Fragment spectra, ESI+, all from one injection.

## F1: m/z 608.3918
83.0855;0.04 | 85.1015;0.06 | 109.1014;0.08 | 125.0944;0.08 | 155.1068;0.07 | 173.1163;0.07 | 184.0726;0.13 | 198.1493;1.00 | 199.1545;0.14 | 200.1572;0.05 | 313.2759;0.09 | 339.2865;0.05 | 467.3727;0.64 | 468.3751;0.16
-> The ion is C30H59NO9P+. Retention 484 s.

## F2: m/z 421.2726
71.0866;0.07 = C5H11+ | 95.0846;0.10 | 98.9846;0.29 = H4O4P+ | 109.1024;0.06 = C8H13+ | 155.0107;1.00 = C3H8O5P+ | 309.1209;0.06
-> Ion C21H42O6P+, likely [M+H]+ of C21H41O6P; structure open. Confidence 0.75. Retention 497 s.

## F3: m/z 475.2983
192.9772;0.05 | 251.0481;0.90 = C12H12O4P+ | 252.0536;0.17 | 253.0520;0.06 | 295.1949;0.05 | 307.1082;0.98 | 308.1140;0.25 | 313.2756;0.07 | 363.1739;1.00 = C20H28O4P+ | 364.1804;0.22 = C20H29O4P+• | 419.2349;0.06 = C24H36O4P+ loss of C4H8 | 473.3445;0.10
-> Ion C28H44O4P+, likely [M+H]+ of C28H43O4P; structure open. Confidence 0.90. Retention 510 s.
Ranked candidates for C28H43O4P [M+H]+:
  bis(2,4-ditert-butylphenyl) hydrogen phosphate, CC(C)(C)c1ccc(OP(=O)(O)Oc2ccc(C(C)(C)C)cc2C(C)(C)C)c(C(C)(C)C)c1: 30%
  bis(2,6-ditert-butylphenyl) hydrogen phosphate, CC(C)(C)c1cccc(C(C)(C)C)c1OP(=O)(O)Oc1c(C(C)(C)C)cccc1C(C)(C)C: 7%
  CC(C)(C)CC(C)(C)c1ccc(OP(=O)(O)Oc2ccc(C(C)(C)CC(C)(C)C)cc2)cc1: 4%
  bis(3,5-ditert-butylphenyl) hydrogen phosphate, CC(C)(C)c1cc(OP(=O)(O)Oc2cc(C(C)(C)C)cc(C(C)(C)C)c2)cc(C(C)(C)C)c1: 3%
  none of these: 56%

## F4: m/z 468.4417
102.0925;0.10 = C5H12NO+ | 311.2963;0.74 = C20H39O2+ | 312.2980;0.14 | 328.3214;0.15 = C20H42NO2+ | 368.3528;1.00 = C23H46NO2+ | 369.3573;0.32 | 468.4420;0.59 = C29H58NO3+ (precursor)
-> Tentatively CCCCCCCCCCCCCCCCCC(=O)OCCN1C(C)(C)CC(O)CC1(C)C or a related isomer (C29H57NO3, [M+H]+). Confidence 0.63. Retention 515 s.
Ranked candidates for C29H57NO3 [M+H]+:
  CCCCCCCCCCCCCCCCCC(=O)OCCN1C(C)(C)CC(O)CC1(C)C: 63%
  none of these: 37%

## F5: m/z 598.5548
200.1651;0.55 = C11H22NO2+ | 201.1683;0.07 | 271.2384;0.03 = C15H31N2O2+ | 382.3703;0.05 = C24H48NO2+ | 455.3338;0.02 | 598.5519;1.00 = C35H72N3O4+ (precursor)
-> Ion formula probably C35H72N3O4+. Confidence 0.50. Retention 530 s.

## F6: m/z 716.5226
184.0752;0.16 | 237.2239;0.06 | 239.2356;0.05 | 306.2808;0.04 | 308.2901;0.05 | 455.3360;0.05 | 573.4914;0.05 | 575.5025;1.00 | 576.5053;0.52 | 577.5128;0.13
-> The ion is C39H75NO8P+. Retention 530 s.

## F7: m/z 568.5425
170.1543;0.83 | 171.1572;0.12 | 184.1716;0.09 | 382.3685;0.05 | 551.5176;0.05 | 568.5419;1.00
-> Tentative formulas, best first: C34H70N3O3+ 0.77. If right, neutral C34H69N3O3, [M+H]+. If C34H70N3O3+: assigned ions: 551.5176 C34H67N2O3+, 382.3685 C24H48NO2+, 170.1543 C10H20NO+. Retention 537 s.

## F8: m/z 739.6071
120.9668;0.05 | 164.0084;0.14 | 263.2379;0.05 = C18H31O+ | 265.2531;0.05 = C18H33O+ | 306.2807;0.05 | 575.5048;0.06 | 597.4880;0.16 | 598.4911;0.05 | 601.5196;1.00 = C39H69O4+ | 602.5238;0.29 | 603.5280;0.04 | 695.4615;0.05
-> The ion is C42H84NaO8+. This scan alone may not settle the call. Confidence 0.94. Retention 548 s.

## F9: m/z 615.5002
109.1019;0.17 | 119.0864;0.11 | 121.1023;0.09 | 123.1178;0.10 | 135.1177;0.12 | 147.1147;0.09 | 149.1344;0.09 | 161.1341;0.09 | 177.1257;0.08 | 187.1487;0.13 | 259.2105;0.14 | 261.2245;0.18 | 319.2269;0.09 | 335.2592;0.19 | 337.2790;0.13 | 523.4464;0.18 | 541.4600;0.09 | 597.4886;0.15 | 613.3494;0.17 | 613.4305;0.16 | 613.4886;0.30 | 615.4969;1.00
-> The ion is C39H67O5+. This scan alone may not settle the call. Retention 549 s.

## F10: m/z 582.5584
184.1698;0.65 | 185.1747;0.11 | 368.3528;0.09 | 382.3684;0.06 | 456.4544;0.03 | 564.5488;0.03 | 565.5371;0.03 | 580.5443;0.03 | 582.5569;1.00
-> Tentative formulas, best first: C35H72N3O3+ 0.10. Retention 559 s.

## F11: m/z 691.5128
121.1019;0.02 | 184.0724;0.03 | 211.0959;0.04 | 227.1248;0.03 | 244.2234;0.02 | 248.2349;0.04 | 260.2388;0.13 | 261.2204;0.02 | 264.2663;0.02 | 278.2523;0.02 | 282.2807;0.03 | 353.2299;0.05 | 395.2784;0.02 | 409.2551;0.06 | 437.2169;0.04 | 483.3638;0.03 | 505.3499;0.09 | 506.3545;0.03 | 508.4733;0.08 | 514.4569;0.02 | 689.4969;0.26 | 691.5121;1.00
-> Ion formula probably C39H72NaO8+. This scan alone may not settle the call. Retention 575 s.

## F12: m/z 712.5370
239.2394;0.05 | 260.2380;0.16 = C18H30N+ | 263.2410;0.07 | 306.2828;0.06 | 573.4865;0.05 | 575.5048;1.00 = C37H67O4+ | 576.5061;0.26
-> Tentatively the lipid HexCer 34:3;O3 (C40H73NO9, [M+H]+). Confidence 0.68. Retention 577 s.

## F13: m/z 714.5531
95.0861;0.04 = C7H11+ | 245.2269;0.10 = C18H29+ | 250.2543;0.09 = C17H32N+ | 262.2537;1.00 = C18H32N+ | 263.2558;0.21 | 272.2602;0.07 = C16H34NO2+ | 280.2642;0.11 = C18H34NO+ | 504.4753;0.06 | 516.4778;0.22 = C34H62NO2+ | 517.4814;0.09 | 518.4888;0.05 | 534.4897;0.20 = C34H64NO3+ | 535.4935;0.05 | 575.5046;0.45 = C37H67O4+ | 576.5084;0.16 | 696.5414;0.06 = C40H74NO8+ loss of H2O
-> Tentatively the lipid HexCer 34:2;O3 (C40H75NO9, [M+H]+). Confidence 0.54. Retention 594 s.

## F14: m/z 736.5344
304.2646;0.04 = C20H34NO+ | 306.2800;0.02 = C20H36NO+ | 482.3106;0.01 = C24H45NNaO7+ | 554.5129;0.01 | 736.5343;1.00 = C40H75NNaO9+ (precursor)
-> Ion C40H75NNaO9+, likely [M+Na]+ of C40H75NO9; structure open. This scan alone may not settle the call. Confidence 0.74. Retention 596 s.

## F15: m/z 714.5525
233.2273;0.04 = C17H29+ | 250.2535;0.10 = C17H32N+ | 262.2537;1.00 = C18H32N+ | 263.2569;0.20 | 272.2592;0.05 = C16H34NO2+ | 280.2643;0.12 = C18H34NO+ | 504.4790;0.04 = C33H62NO2+ | 516.4783;0.18 = C34H62NO2+ | 517.4817;0.07 | 518.4927;0.05 | 534.4888;0.13 = C34H64NO3+ | 535.4920;0.05 | 696.5414;0.05 = C40H74NO8+ loss of H2O
-> Tentatively the lipid HexCer 34:2;O3 (C40H75NO9, [M+H]+). Confidence 0.53. Retention 597 s.

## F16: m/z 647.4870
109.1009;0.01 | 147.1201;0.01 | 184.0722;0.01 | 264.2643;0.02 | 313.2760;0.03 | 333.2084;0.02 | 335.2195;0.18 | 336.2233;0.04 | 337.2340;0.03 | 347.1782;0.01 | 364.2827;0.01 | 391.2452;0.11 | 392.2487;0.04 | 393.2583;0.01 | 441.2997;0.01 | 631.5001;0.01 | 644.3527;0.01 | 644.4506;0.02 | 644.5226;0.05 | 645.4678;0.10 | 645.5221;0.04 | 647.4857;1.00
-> Ion formula probably C37H68NaO7+. This scan alone may not settle the call. Retention 610 s.

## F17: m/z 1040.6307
220.0374;0.15 = C7H11NO5P+ | 466.1318;0.06 | 575.5046;1.00 = C37H67O4+ | 576.5086;0.40 | 577.5106;0.07 | 794.5348;0.12 | 795.5388;0.06 | 1040.6295;0.06 = C51H95NO18P+ (precursor)
-> Ion C51H95NO18P+, likely [M+H]+ of C51H94NO18P; structure open. Confidence 0.82. Retention 619 s.

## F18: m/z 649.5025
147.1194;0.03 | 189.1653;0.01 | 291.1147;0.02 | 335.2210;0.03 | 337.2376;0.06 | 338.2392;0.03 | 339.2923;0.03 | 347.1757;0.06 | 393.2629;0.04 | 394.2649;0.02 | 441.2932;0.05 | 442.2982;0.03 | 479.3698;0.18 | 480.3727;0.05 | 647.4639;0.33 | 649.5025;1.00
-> Ion formula probably C37H70NaO7+. This scan alone may not settle the call. Retention 623 s.

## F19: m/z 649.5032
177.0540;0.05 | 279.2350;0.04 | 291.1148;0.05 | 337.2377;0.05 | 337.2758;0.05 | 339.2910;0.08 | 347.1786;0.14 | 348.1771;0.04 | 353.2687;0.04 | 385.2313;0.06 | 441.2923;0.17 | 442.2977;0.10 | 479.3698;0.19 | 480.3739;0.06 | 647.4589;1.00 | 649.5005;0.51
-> Ion formula probably C37H70NaO7+. This scan alone may not settle the call. Retention 625 s.

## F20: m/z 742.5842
184.0733;0.04 | 233.2276;0.05 = C17H29+ | 245.2278;0.05 = C18H29+ | 250.2535;0.09 = C17H32N+ | 262.2539;1.00 = C18H32N+ | 263.2569;0.17 | 280.2640;0.13 = C18H34NO+ | 300.2908;0.06 = C18H38NO2+ | 306.2804;0.09 = C20H36NO+ | 532.5103;0.06 = C35H66NO2+ | 544.5104;0.23 = C36H66NO2+ | 545.5143;0.10 | 546.5229;0.08 | 562.5197;0.15 = C36H68NO3+ | 563.5224;0.07 | 724.5738;0.07 = C42H78NO8+ loss of H2O | 725.5759;0.04 | 740.5655;0.44
-> Tentatively the lipid HexCer 36:2;O3 (C42H79NO9, [M+H]+). Confidence 0.56. Retention 628 s.

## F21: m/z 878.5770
188.0923;0.16 = C8H14NO4+ | 206.1023;0.05 = C8H16NO5+ | 575.5046;1.00 = C37H67O4+ | 576.5080;0.43 | 577.5112;0.09
-> Tentatively CCCCCC=CCC=CCCCCCCCC(=O)OC(COC(=O)CCCCCCCCCCCCCCC)COP(=O)(O)OCCNCC1(O)OCC(O)C(O)C1O or a related isomer (C45H84NO13P, [M+H]+). Confidence 0.60. Retention 631 s.
Ranked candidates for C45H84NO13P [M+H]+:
  CCCCCC=CCC=CCCCCCCCC(=O)OC(COC(=O)CCCCCCCCCCCCCCC)COP(=O)(O)OCCNCC1(O)OCC(O)C(O)C1O: 60%
  none of these: 40%

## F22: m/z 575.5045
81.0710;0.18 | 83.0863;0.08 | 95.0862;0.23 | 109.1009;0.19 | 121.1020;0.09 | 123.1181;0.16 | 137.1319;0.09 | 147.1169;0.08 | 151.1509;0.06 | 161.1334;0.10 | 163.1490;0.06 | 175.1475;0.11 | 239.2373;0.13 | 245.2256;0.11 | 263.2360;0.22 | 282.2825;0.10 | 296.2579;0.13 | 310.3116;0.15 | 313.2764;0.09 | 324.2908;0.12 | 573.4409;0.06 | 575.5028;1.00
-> Ion formula probably C37H67O4+. This scan alone may not settle the call. Retention 635 s.

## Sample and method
Source given for the study: food metagenome
Mass spectrometer: maXis
Preparation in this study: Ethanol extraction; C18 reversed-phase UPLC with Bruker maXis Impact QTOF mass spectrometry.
Run details: method: C18 RP-UPLC, Bruker maXis Impact QTOF; material: food; extract: ethanol
Data set: ONR - Human Diet - QTOF
Keywords: food
Repository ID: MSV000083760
